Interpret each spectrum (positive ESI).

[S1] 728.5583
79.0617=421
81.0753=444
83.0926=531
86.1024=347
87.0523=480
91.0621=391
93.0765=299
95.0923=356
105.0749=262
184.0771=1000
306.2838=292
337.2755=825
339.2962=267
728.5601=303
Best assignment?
Tentative composition C41H79NO7P+. RT = 342 s

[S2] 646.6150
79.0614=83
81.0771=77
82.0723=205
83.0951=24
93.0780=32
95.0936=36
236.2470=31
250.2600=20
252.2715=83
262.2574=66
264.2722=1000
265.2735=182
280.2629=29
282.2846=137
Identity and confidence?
Likely formula C42H79NO3 ([M+H]+, ion C42H80NO3+). A better scan would help confirm this. Estimated probability 0.85. RT = 350 s.
Peak assignments: 252.2715 C17H34N+; 264.2722 C18H34N+

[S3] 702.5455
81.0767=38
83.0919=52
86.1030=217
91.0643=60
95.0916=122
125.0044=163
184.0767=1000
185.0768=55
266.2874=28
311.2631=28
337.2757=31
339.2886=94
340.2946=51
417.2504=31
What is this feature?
Likely formula C39H76NO7P ([M+H]+, ion C39H77NO7P+). Class: Glycerophospholipids. Estimated probability 0.75. RT = 342 s.
Peak assignments: 184.0767 C12H10NO+; 339.2886 C21H39O3+

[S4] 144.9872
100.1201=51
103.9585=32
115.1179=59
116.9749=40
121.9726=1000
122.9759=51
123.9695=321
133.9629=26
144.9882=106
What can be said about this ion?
Reads as inorganic or metal-containing ion. A better scan would help confirm this. Estimated probability 0.78. RT = 362 s

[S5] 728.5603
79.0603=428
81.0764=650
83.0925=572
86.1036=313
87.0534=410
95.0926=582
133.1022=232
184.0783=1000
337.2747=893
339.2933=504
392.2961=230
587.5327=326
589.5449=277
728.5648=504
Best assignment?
Tentative composition C41H79NO7P+. RT = 343 s

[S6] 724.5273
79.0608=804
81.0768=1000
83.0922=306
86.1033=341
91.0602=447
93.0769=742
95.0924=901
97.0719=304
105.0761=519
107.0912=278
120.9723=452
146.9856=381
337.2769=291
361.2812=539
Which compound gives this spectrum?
Tentative composition C41H75NO7P+. A better scan would help confirm this. Much of the strong signal is not assigned to this ion. RT = 333 s

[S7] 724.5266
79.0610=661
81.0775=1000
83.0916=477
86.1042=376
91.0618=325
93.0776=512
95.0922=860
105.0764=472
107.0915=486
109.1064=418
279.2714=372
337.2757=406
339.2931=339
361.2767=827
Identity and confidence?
Tentative composition C39H76NNaO7P+. Another ion of the same compound would help confirm this. RT = 335 s

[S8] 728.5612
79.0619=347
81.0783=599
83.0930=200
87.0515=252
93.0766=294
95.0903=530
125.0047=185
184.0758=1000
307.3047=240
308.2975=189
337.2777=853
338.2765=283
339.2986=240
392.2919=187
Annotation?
Tentative composition C41H79NO7P+. RT = 341 s

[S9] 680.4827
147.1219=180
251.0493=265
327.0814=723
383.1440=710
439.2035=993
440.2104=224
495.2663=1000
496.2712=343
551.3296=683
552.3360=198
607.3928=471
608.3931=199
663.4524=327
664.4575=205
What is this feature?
Tentative composition C42H67NO4P+. Class: Organic phosphoric acids and derivatives. Estimated probability 0.85. RT = 358 s.
Peak assignments: 383.1440 C22H24O4P+; 439.2035 C26H32O4P+; 495.2663 C30H40O4P+; 551.3296 C34H48O4P+; 607.3928 C38H56O4P+ (C4H11N lost); 608.3931 C37H55NO4P+ (C5H12 lost); 663.4524 C42H64O4P+ (NH3 lost); 664.4575 C41H63NO4P+ (CH4 lost)

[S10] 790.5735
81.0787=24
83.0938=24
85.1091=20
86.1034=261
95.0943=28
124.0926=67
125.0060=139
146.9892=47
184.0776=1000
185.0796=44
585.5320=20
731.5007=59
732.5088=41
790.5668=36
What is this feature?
Tentatively the lipid PC O-38:7 (C46H80NO7P, [M+H]+). Estimated probability 0.58. RT = 359 s.
Peak assignments: 184.0776 C12H10NO+; 731.5007 C43H72O7P+ (C3H9N lost)

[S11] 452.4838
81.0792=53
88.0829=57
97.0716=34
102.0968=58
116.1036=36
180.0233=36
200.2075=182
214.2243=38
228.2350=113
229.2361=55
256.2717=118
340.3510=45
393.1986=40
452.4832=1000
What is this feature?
Tentative composition C30H62NO+. A better scan would help confirm this. RT = 337 s

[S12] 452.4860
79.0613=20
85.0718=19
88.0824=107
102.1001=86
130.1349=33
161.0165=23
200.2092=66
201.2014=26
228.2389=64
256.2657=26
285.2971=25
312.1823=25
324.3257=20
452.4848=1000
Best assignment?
Tentative composition C30H62NO+. A better scan would help confirm this. RT = 337 s

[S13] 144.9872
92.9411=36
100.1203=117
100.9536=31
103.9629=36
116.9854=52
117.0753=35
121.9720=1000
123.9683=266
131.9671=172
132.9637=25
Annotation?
Reads as inorganic or metal-containing ion. Estimated probability 0.80. RT = 363 s

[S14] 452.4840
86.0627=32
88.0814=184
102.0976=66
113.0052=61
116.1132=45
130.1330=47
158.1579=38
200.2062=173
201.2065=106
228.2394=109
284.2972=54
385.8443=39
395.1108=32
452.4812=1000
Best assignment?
Tentative composition C30H62NO+. RT = 339 s

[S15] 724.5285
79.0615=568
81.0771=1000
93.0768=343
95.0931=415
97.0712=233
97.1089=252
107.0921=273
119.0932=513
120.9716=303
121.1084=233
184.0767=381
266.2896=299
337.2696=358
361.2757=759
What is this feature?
Tentative composition C41H75NO7P+. RT = 331 s

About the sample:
Sample origin: Mus musculus
Acquired on: impact
Time: 8 weeks post-infection
Extract: aqueous (50% methanol)
Treatment: Leishmania major infection
Material: ear tissue, lesion site or matched center
Study: Leishmania major ear infection Apr 2017
MassIVE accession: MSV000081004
